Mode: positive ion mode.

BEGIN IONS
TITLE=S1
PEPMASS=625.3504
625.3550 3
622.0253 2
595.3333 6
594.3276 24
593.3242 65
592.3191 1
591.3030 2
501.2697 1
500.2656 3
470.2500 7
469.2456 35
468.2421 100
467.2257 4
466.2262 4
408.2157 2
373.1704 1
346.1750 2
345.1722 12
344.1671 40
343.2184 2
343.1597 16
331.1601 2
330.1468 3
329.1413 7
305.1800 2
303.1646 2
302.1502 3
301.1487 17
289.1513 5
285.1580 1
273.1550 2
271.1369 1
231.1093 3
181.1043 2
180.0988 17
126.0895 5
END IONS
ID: Ion C34H49N4O7+, likely [M+H]+ of C34H48N4O7; structure open. Retention time: 5.3 min.

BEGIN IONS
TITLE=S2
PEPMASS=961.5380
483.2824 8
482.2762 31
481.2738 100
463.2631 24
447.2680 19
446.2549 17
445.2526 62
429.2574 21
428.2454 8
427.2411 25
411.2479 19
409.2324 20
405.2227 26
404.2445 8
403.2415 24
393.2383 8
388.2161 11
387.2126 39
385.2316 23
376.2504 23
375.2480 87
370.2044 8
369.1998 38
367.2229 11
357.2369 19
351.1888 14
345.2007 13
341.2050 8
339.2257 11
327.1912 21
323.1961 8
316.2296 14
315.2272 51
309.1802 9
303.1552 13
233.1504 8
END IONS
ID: Tentative composition C52H81O16+. Confidence 0.56. Retention time: 5.4 min.
Peak formulas, by exact mass: 427.2411 C33H31+ | 411.2479 C26H35O4+ | 409.2324 C26H33O4+ | 405.2227 C23H33O6+ | 403.2415 C31H31+ | 393.2383 C26H33O3+ | 387.2126 C23H31O5+ | 375.2480 C23H35O4+ | 367.2229 C24H31O3+ | 327.1912 C21H27O3+ | 323.1961 C22H27O2+ | 315.2272 C21H31O2+ | 303.1552 C18H23O4+ | 233.1504 C15H21O2+

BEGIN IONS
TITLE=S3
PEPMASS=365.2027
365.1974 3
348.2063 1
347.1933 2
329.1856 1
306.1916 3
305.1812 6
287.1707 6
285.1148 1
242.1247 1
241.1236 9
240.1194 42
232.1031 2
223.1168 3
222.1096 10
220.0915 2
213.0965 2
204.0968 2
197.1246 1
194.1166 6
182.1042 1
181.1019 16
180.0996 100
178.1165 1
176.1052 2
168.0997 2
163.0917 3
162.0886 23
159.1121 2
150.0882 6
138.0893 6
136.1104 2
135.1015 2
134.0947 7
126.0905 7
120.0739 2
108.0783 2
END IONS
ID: Tentative composition C19H29N2O5+. A better scan would help confirm this. Confidence 0.72. Retention time: 5.4 min.
Peak formulas, by exact mass: 222.1096 C12H16NO3+ (loss of C7H13NO2) | 194.1166 C11H16NO2+ (loss of C8H13NO3) | 180.0996 C10H14NO2+ (loss of C9H15NO3) | 138.0893 C8H12NO+ | 134.0947 C9H12N+ | 126.0905 C7H12NO+

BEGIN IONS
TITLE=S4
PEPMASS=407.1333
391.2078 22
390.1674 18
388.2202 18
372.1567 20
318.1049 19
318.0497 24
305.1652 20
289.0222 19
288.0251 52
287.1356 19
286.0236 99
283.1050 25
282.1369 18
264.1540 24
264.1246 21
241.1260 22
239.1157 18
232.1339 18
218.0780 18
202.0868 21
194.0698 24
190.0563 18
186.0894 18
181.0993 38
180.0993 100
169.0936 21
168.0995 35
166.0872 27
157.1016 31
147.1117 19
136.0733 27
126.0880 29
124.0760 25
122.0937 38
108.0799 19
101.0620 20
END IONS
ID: Tentatively Amlodipine metabolite M9, CCOC(=O)c1c(COCCN)nc(C)c(C(=O)OC)c1-c1ccccc1Cl or a related isomer (C20H23ClN2O5, [M+H]+). A better scan would help confirm this. Confidence 0.68. Retention time: 5.5 min.
Peak formulas, by exact mass: 318.0497 C16H13ClNO4+ (loss of C4H11NO) | 305.1652 C20H21N2O+ (loss of H3ClO4) | 289.0222 C15H10ClO4+ (loss of C5H14N2O) | 287.1356 C16H19N2O3+ (loss of C4H5ClO2) | 218.0780 C12H12NO3+ (loss of C8H12ClNO2) | 186.0894 C12H12NO+ | 180.0993 C10H14NO2+ | 168.0995 C9H14NO2+ | 157.1016 C12H13+ | 147.1117 C6H15N2O2+ | 124.0760 C7H10NO+ | 108.0799 C7H10N+
Chance of each structure for C20H23ClN2O5 [M+H]+: 0.42 Amlodipine metabolite M9, CCOC(=O)c1c(COCCN)nc(C)c(C(=O)OC)c1-c1ccccc1Cl | 0.04 CCOC(=O)c1c(C)nc(COCCN)c(C(=O)OC)c1-c1ccccc1Cl | 0.54 none of these

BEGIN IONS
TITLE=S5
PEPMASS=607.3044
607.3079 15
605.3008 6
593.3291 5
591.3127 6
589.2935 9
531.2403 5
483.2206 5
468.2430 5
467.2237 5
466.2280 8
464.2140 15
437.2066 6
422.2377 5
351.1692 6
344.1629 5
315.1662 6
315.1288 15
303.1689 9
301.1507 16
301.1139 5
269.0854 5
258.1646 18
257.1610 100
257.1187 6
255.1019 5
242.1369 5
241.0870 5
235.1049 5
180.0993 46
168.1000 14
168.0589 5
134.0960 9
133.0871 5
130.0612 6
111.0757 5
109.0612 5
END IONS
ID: Ion C33H43N4O7+, likely [M+H]+ of C33H42N4O7; structure open. A better scan would help confirm this. Confidence 0.71. Retention time: 5.5 min.
Peak formulas, by exact mass: 589.2935 C33H41N4O6+ (loss of H2O) | 483.2206 C25H31N4O6+ (loss of C8H12O) | 468.2430 C26H34N3O5+ (loss of C7H9NO2) | 467.2237 C25H31N4O5+ (loss of C8H12O2) | 466.2280 C26H32N3O5+ (loss of C7H11NO2) | 464.2140 C26H30N3O5+ (loss of C7H13NO2) | 351.1692 C21H23N2O3+ | 344.1629 C23H22NO2+ | 315.1288 C12H19N4O6+ | 303.1689 C17H23N2O3+ | 269.0854 C10H13N4O5+ | 255.1019 C16H15O3+ | 242.1369 C12H20NO4+ | 235.1049 C12H15N2O3+ | 168.1000 C9H14NO2+ | 134.0960 C9H12N+ | 130.0612 C4H8N3O2+ | 109.0612 C2H9N2O3+

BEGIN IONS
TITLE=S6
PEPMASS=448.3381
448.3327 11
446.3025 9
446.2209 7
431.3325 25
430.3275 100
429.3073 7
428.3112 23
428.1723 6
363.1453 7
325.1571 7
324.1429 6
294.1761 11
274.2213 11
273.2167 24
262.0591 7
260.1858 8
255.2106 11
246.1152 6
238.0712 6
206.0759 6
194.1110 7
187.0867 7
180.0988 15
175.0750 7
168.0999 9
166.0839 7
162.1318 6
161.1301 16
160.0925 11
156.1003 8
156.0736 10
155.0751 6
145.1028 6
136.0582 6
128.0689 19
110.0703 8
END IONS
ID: Tentative composition C27H46NO4+. Confidence 0.53. Retention time: 5.5 min.
Peak formulas, by exact mass: 430.3275 C27H44NO3+ (loss of H2O) | 260.1858 C13H26NO4+ (loss of C14H20) | 255.2106 C19H27+ (loss of C8H19NO4) | 175.0750 C11H11O2+ | 168.0999 C9H14NO2+ | 166.0839 C9H12NO2+ | 161.1301 C12H17+ | 156.1003 C8H14NO2+ | 136.0582 C4H10NO4+ | 128.0689 C6H10NO2+

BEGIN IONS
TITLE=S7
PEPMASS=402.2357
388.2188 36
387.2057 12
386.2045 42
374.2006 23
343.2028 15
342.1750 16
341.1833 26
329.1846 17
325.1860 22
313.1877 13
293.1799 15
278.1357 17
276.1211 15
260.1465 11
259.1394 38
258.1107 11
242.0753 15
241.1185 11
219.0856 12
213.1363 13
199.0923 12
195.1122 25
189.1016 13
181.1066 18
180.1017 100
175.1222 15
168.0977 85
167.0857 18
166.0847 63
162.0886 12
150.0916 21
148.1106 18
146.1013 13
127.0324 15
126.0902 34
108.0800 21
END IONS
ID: Low-mass fragments fit 150.0916 C9H12NO+, 108.0800 C7H10N+. No formula scored well. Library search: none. Retention time: 5.6 min.

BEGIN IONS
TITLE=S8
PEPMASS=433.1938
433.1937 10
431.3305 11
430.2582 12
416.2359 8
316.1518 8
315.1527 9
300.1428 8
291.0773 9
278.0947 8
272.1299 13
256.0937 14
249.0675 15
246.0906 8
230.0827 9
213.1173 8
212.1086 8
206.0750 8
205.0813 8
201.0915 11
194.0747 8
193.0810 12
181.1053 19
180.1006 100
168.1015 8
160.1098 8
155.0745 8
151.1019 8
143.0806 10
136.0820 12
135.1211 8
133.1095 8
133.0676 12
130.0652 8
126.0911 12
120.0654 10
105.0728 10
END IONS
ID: [M+H]+ of C21H23F3N6O; best candidate, uncertain: Vofopitant, COc1ccc(-n2nnnc2C(F)(F)F)cc1CNC1CCCNC1c1ccccc1. Confidence 0.56. Retention time: 5.6 min.
Peak formulas, by exact mass: 433.1937 C21H24F3N6O+ precursor | 316.1518 C19H18N5+ (loss of C2H6F3NO) | 291.0773 C12H9F2N6O+ (loss of C9H15F) | 278.0947 C18H13FNO+ (loss of C3H11F2N5) | 246.0906 C17H12NO+ (loss of C4H12F3N5) | 213.1173 C11H15F2N2+ | 206.0750 C12H10F2N+ | 160.1098 C11H14N+ | 151.1019 C6H13F2N2+ | 126.0911 C7H12NO+
Chance of each structure for C21H23F3N6O [M+H]+: 0.56 Vofopitant, COc1ccc(-n2nnnc2C(F)(F)F)cc1CNC1CCCNC1c1ccccc1 | 0.44 none of these

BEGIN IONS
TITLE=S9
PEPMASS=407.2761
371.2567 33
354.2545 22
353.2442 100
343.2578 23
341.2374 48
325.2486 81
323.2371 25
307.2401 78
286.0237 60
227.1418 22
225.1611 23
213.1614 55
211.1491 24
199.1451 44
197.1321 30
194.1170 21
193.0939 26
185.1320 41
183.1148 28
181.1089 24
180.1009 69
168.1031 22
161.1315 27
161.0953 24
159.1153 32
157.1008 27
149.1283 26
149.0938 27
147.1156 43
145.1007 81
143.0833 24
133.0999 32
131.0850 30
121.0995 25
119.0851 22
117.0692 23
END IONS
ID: Likely 3-alpha-7-beta-12-keto, CC(CCC(=O)O)C1CCC2C3C(O)CC4CC(O)CCC4(C)C3CC(=O)C12C or a close isomer (C24H38O5, [M+H]+). Class: Steroids and steroid derivatives. Confidence 0.88. Retention time: 5.6 min.
Peak formulas, by exact mass: 371.2567 C24H35O3+ (loss of 2 H2O) | 353.2442 C24H33O2+ (loss of 3 H2O) | 325.2486 C23H33O+ (loss of CH6O4) | 323.2371 C23H31O+ (loss of CH8O4) | 307.2401 C23H31+ (loss of CH8O5) | 213.1614 C16H21+ (loss of C8H18O5) | 197.1321 C15H17+ | 185.1320 C14H17+ | 183.1148 C14H15+ | 161.1315 C12H17+ | 161.0953 C11H13O+ | 159.1153 C12H15+ | 157.1008 C12H13+ | 149.0938 C10H13O+ | 147.1156 C11H15+ | 145.1007 C11H13+ | 143.0833 C11H11+ | 133.0999 C10H13+ | 131.0850 C10H11+ | 121.0995 C9H13+ | 119.0851 C9H11+ | 117.0692 C9H9+
Chance of each structure for C24H38O5 [M+H]+: 0.44 3-alpha-7-beta-12-keto, CC(CCC(=O)O)C1CCC2C3C(O)CC4CC(O)CCC4(C)C3CC(=O)C12C | 0.07 CC(CCC(=O)O)C1CCC2C3CCC4CC(O)CCC4(C)C3C(O)C(=O)C12C | 0.07 CC(CCC(=O)O)C1CCC2C3CCC4CC(O)CCC4(CO)C3CC(=O)C12C (in silico) | 0.42 none of these

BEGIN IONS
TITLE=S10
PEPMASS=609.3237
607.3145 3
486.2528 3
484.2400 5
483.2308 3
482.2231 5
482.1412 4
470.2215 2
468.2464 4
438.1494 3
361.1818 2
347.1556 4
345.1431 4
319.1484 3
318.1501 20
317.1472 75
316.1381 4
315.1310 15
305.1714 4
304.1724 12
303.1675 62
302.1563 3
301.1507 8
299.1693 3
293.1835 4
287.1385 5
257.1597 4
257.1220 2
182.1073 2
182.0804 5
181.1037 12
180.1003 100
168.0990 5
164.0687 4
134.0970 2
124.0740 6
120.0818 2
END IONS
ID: Ion C33H45N4O7+, likely [M+H]+ of C33H44N4O7; structure open. Class: Tetrapyrroles and derivatives. Confidence 0.82. Retention time: 5.7 min.
Peak formulas, by exact mass: 484.2400 C26H34N3O6+ (loss of C7H11NO) | 482.2231 C26H32N3O6+ (loss of C7H13NO) | 345.1431 C18H21N2O5+ | 317.1472 C17H21N2O4+ | 315.1310 C17H19N2O4+ | 303.1675 C17H23N2O3+ | 287.1385 C16H19N2O3+ | 182.0804 C9H12NO3+ | 180.1003 C10H14NO2+ | 124.0740 C7H10NO+
Chance of each structure for C33H44N4O7 [M+H]+: 0.30 CCC1=C(C)C(Cc2[nH]c(Cc3[nH]c(CC4NC(=O)C(C)=C4CCO)c(C)c3CCC(=O)O)c(CCC(=O)O)c2C)NC1=O | 0.04 CC=C1C(=O)NC(Cc2[nH]c(Cc3[nH]c(=CC4NC(=O)C(C)C4CC)c(=CO)c3CCC(=O)O)c(CCC(=O)O)c2C)C1C | 0.04 CCC1C(=O)NC(Cc2[nH]c(Cc3[nH]c(C=C4NC(=O)C(C)C4CC)c(C)c3CCC(=O)O)c(CCC(=O)O)c2C)C1=CO | 0.62 none of these

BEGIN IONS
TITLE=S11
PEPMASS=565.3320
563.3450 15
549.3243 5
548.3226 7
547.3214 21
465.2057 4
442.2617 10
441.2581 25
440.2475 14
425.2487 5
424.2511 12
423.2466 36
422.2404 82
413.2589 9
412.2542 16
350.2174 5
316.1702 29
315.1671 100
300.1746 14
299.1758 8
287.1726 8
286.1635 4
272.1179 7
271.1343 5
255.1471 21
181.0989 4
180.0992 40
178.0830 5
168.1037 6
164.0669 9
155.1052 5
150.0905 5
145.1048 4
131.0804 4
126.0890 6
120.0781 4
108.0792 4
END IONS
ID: Neutral losses: H2O to 547.3214. No formula scored well. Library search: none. Retention time: 5.7 min.

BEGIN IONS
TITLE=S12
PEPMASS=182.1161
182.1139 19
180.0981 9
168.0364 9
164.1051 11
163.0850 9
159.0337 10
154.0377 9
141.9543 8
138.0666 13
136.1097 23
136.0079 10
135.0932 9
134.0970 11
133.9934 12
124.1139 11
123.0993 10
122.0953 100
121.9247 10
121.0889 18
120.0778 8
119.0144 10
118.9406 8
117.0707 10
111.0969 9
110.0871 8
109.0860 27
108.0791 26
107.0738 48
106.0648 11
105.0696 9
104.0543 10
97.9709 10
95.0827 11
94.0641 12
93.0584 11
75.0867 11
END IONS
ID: Ion C10H16NO2+, likely [M+H]+ of C10H15NO2; structure open. Confidence 0.78. Retention time: 5.7 min.
Peak formulas, by exact mass: 164.1051 C10H14NO+ (loss of H2O) | 134.0970 C9H12N+ (loss of CH4O2) | 122.0953 C8H12N+ (loss of C2H4O2) | 108.0791 C7H10N+ (loss of C3H6O2) | 106.0648 C7H8N+ (loss of C3H8O2) | 105.0696 C8H9+ (loss of C2H7NO2) | 94.0641 C6H8N+ (loss of C4H8O2)

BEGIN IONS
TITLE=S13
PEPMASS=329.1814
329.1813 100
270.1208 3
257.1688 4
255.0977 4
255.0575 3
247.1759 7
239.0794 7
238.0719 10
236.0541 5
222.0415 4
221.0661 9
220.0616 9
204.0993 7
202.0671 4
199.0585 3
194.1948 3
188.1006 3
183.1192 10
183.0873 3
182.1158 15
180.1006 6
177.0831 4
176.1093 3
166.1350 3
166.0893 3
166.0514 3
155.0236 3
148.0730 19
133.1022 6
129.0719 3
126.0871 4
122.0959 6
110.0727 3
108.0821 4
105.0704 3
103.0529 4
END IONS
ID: Low-mass fragments fit 122.0959 C8H12N+, 105.0704 C8H9+. No formula scored well. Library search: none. Retention time: 5.7 min.

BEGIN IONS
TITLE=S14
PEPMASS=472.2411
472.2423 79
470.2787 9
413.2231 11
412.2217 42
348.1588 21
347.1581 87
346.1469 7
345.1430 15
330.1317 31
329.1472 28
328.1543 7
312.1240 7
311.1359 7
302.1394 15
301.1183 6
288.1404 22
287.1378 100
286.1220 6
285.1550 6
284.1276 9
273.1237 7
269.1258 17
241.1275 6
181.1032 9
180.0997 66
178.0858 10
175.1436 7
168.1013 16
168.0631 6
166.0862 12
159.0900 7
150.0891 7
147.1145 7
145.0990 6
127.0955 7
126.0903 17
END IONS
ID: Ion C25H34N3O6+, likely [M+H]+ of C25H33N3O6; structure open. Class: Tetrapyrroles and derivatives. Confidence 0.89. Retention time: 5.8 min.
Peak formulas, by exact mass: 472.2423 C25H34N3O6+ precursor | 412.2217 C23H30N3O4+ (loss of C2H4O2) | 347.1581 C18H23N2O5+ (loss of C7H11NO) | 345.1430 C18H21N2O5+ (loss of C7H13NO) | 330.1317 C18H20NO5+ (loss of C7H14N2O) | 329.1472 C18H21N2O4+ (loss of C7H13NO2) | 328.1543 C19H22NO4+ (loss of C6H12N2O2) | 311.1359 C18H19N2O3+ (loss of C7H15NO3) | 302.1394 C17H20NO4+ (loss of C8H14N2O2) | 301.1183 C16H17N2O4+ (loss of C9H17NO2) | 287.1378 C16H19N2O3+ (loss of C9H15NO3) | 284.1276 C17H18NO3+ (loss of C8H16N2O3) | 273.1237 C15H17N2O3+ (loss of C10H17NO3) | 269.1258 C16H17N2O2+ | 180.0997 C10H14NO2+ | 178.0858 C10H12NO2+ | 175.1436 C8H19N2O2+ | 168.1013 C9H14NO2+ | 168.0631 C8H10NO3+ | 166.0862 C9H12NO2+ | 159.0900 C10H11N2+ | 150.0891 C9H12NO+ | 145.0990 C11H13+ | 126.0903 C7H12NO+

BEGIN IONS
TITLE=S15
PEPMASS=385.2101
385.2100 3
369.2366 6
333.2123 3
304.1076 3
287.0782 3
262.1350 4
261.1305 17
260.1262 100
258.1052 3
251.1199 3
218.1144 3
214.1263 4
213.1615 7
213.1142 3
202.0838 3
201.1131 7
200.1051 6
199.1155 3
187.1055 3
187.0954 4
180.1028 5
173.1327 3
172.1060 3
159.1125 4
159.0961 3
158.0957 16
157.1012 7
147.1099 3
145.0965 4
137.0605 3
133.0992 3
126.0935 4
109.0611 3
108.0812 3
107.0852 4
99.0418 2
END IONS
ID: Tentative composition C22H29N2O4+. Confidence 0.55. Retention time: 5.8 min.
Peak formulas, by exact mass: 385.2100 C22H29N2O4+ precursor | 260.1262 C15H18NO3+ (loss of C7H11NO) | 213.1615 C16H21+ (loss of C6H8N2O4) | 200.1051 C13H14NO+ (loss of C9H15NO3) | 158.0957 C11H12N+ | 157.1012 C12H13+

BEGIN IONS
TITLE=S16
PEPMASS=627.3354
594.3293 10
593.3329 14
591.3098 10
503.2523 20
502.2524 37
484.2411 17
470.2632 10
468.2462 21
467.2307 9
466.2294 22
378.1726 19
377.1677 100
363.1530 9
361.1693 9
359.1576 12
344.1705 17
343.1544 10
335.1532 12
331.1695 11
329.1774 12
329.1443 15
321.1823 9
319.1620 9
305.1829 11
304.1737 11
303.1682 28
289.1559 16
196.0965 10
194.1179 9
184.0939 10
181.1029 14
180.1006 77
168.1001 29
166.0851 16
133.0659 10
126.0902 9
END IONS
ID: Ion C33H47N4O8+, likely [M+H]+ of C33H46N4O8; structure open. Class: Tetrapyrroles and derivatives. A better scan would help confirm this. Confidence 0.80. Retention time: 5.8 min.
Peak formulas, by exact mass: 591.3098 C33H43N4O6+ (loss of 2 H2O) | 503.2523 C30H35N2O5+ (loss of C3H12N2O3) | 484.2411 C26H34N3O6+ (loss of C7H13NO2) | 468.2462 C26H34N3O5+ (loss of C7H13NO3) | 466.2294 C26H32N3O5+ (loss of C7H15NO3) | 377.1677 C19H25N2O6+ | 363.1530 C18H23N2O6+ | 361.1693 C14H25N4O7+ | 359.1576 C19H23N2O5+ | 331.1695 C23H23O2+ | 329.1443 C13H21N4O6+ | 321.1823 C22H25O2+ | 319.1620 C17H23N2O4+ | 305.1829 C17H25N2O3+ | 303.1682 C17H23N2O3+ | 289.1559 C21H21O+ | 196.0965 C10H14NO3+ | 194.1179 C11H16NO2+ | 180.1006 C10H14NO2+ | 168.1001 C9H14NO2+ | 166.0851 C9H12NO2+ | 126.0902 C7H12NO+

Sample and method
Species: Homo sapiens
MS platform: maXis
Study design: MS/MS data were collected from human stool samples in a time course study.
Method: maXis instrument, MS/MS
Material: stool
Study: Human Stool Study from Human Stool
Tags: Human, Time Course, Stool
